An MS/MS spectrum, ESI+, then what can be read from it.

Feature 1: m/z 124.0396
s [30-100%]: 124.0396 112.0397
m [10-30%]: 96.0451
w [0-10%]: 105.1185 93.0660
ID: Losses from the precursor: CO to 96.0451. Ion formula probably C6H6NO2+. A better scan would help confirm this. Observed at 2.7 min.
Candidates for C6H5NO2 [M+H]+, with the chance of each: 0.07 5-hydroxypyridine-2-carbaldehyde, O=Cc1ccc(O)cn1 | 0.03 3-hydroxypyridine-2-carbaldehyde, O=Cc1ncccc1O | 0.03 4-oxo-1H-pyridine-2-carbaldehyde, O=Cc1cc(=O)cc[nH]1 | 0.03 [1,3]dioxolo[4,5-b]pyridine, c1cnc2c(c1)OCO2 | 0.84 not listed

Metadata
Organism: Mus musculus domesticus
Acquired on: Q Exactive
Material: serum
Title: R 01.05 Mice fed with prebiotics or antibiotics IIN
